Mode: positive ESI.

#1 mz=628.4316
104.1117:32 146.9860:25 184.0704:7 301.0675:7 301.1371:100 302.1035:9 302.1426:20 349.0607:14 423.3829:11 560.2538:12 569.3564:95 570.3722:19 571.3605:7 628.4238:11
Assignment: Likely the lipid LPC 26:4 (C34H62NO7P, [M+H]+). Eluted at 464 s.

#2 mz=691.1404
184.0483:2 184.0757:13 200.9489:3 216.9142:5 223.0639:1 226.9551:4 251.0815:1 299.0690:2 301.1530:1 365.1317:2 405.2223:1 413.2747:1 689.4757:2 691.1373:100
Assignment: Likely inorganic or metal-containing ion. This scan alone may not settle the call. Eluted at 545 s.

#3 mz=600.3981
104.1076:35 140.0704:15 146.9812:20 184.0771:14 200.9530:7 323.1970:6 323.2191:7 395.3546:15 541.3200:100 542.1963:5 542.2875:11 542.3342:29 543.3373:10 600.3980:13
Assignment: Composition C30H60NNaO7P+; not identified further. Eluted at 423 s.

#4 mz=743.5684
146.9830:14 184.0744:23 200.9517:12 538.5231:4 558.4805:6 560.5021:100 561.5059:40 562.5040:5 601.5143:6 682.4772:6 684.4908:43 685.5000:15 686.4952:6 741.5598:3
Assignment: Likely the lipid SM 34:0;O3 (C39H81N2O7P, [M+Na]+). Eluted at 500 s.

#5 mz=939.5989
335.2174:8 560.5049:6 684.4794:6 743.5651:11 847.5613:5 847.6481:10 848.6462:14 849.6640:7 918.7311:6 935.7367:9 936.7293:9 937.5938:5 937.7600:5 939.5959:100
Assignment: Ion formula probably C49H89NaO13P+. This scan alone may not settle the call. Eluted at 517 s.

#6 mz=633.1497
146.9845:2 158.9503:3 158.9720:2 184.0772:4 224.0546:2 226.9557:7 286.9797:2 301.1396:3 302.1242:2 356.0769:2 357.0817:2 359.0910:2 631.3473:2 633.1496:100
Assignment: Likely siloxane background ion. This scan alone may not settle the call. Eluted at 485 s.

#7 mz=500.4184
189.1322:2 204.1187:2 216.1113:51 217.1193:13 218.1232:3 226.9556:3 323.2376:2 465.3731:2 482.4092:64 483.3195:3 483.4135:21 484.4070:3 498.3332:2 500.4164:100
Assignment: Candidate ion formulas, none certain: C31H54N3O2+ 0.38. Losses from the precursor: H2O to 482.4092. Eluted at 446 s.

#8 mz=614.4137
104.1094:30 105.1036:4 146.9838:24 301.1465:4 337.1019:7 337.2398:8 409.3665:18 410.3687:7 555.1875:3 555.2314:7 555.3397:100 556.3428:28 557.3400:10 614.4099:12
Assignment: Likely the lipid LPC 23:1 (C31H62NO7P, [M+Na]+). Eluted at 438 s.

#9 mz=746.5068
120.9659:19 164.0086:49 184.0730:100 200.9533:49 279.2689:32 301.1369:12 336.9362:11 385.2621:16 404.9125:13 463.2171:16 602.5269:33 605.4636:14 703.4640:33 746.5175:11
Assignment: Ion formula probably C41H74NNaO7P+. Likely class: Glycerophospholipids. This ion alone may not settle the call. Eluted at 464 s.

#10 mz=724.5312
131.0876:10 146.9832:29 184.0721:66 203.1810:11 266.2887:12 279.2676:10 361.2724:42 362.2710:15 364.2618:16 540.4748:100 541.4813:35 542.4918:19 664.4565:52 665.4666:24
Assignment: Ion formula probably C41H75NO7P+. This scan alone may not settle the call. Eluted at 486 s.

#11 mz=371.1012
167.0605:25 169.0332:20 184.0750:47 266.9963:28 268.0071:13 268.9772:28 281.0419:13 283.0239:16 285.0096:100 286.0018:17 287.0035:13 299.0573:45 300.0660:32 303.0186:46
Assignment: Likely siloxane background ion. This scan alone may not settle the call. Eluted at 459 s.

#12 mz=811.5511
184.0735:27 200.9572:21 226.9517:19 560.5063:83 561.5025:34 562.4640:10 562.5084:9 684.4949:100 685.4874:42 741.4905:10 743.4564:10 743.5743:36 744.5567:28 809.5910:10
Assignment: A weak lead: PC 36:6;O, C44H76NO9P, [M+NH4]+. This scan alone may not settle the call. Eluted at 560 s.

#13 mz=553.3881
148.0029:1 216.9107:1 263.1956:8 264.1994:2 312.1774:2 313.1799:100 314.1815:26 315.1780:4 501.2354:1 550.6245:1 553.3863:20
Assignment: C30H58NaO5S+; most likely C30H58O5S as [M+Na]+. No structure assigned. Eluted at 531 s.
Ranked candidates for C30H58O5S [M+Na]+: Didodecyl 3,3'-sulphinylbispropionate, CCCCCCCCCCCCOC(=O)CC[S+]([O-])CCC(=O)OCCCCCCCCCCCC: 0.37 | none of these: 0.63

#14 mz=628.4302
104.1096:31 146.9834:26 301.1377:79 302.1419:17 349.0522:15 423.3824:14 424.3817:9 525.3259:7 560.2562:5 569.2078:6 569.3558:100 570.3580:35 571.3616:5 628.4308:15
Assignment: Likely the lipid LPC 26:4 (C34H62NO7P, [M+H]+). This scan alone may not settle the call. Eluted at 456 s.

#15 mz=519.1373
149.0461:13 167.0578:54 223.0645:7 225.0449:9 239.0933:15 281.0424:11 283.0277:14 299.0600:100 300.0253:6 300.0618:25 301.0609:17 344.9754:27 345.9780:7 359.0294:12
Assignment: Likely siloxane background ion. Eluted at 559 s.

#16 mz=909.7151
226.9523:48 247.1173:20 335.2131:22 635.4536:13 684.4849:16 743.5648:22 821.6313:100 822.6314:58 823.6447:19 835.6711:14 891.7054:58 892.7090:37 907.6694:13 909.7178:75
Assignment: Ion formula probably C55H98NaO8+. Eluted at 548 s.

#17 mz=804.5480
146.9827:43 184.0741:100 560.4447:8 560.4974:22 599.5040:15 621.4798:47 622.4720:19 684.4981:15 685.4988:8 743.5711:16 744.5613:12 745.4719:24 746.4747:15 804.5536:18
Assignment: Likely the lipid PC 38:7 (C46H78NO8P, [M+H]+). Eluted at 522 s.

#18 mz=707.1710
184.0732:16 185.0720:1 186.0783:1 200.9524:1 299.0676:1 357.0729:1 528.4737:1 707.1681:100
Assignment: Likely siloxane background ion. This scan alone may not settle the call. Eluted at 512 s.

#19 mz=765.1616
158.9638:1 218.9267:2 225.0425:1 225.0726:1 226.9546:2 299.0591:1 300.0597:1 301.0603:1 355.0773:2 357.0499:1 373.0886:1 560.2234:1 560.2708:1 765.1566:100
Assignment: Likely siloxane background ion. This scan alone may not settle the call. Eluted at 571 s.

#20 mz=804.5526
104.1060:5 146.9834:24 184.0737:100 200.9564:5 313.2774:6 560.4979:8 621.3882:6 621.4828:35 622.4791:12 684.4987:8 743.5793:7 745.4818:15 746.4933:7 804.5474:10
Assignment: Likely the lipid PC 38:7 (C46H78NO8P, [M+H]+). Eluted at 508 s.

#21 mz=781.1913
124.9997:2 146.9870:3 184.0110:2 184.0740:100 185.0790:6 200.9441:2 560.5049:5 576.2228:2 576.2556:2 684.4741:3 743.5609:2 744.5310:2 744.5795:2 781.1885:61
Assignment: Likely siloxane background ion. This scan alone may not settle the call. Eluted at 533 s.

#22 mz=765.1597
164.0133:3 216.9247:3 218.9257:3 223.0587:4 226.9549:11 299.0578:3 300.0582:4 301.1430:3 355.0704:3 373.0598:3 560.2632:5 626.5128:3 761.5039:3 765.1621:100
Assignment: Likely siloxane background ion. This scan alone may not settle the call. Eluted at 569 s.

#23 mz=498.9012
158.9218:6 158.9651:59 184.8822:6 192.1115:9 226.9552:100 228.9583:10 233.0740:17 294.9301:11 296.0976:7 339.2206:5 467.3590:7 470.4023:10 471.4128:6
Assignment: Likely inorganic or metal-containing ion. This scan alone may not settle the call. Eluted at 541 s.

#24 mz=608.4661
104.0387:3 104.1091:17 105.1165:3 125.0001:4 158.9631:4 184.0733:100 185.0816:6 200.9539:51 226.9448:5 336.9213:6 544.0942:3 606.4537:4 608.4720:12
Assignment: Likely the lipid LPC 24:0 (C32H66NO7P, [M+H]+). This scan alone may not settle the call. Eluted at 506 s.

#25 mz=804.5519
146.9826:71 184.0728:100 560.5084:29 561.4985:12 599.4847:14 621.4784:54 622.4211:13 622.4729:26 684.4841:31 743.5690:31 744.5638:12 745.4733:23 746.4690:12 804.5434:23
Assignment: Likely the lipid PC 38:7 (C46H78NO8P, [M+H]+). Eluted at 525 s.

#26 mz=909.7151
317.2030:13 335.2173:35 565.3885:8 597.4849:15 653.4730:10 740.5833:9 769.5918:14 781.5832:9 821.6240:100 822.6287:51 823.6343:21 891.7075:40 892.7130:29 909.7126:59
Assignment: Ion formula probably C55H98NaO8+. Eluted at 551 s.

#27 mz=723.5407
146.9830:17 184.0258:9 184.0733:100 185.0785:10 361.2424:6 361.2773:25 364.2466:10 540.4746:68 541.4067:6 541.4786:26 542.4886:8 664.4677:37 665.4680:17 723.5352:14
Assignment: Ion formula probably C39H77N2NaO6P+. Eluted at 487 s.

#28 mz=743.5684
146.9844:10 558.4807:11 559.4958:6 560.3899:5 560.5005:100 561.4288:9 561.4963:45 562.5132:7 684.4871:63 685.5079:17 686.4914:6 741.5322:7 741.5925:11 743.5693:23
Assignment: Likely the lipid SM 34:0;O3 (C39H81N2O7P, [M+Na]+). Eluted at 554 s.

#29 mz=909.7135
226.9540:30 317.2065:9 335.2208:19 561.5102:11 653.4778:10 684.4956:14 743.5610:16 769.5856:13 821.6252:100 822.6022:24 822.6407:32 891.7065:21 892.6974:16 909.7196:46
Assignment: Ion formula probably C55H98NaO8+. Eluted at 547 s.

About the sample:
Source given for the study: animalia
Instrument: maXis
Preparation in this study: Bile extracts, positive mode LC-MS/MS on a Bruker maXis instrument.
Method: positive mode LC-MS/MS, maXis
Material: bile
Study: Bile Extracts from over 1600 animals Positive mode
Tags: Bile Acids, Animals, Bile Salts
Repository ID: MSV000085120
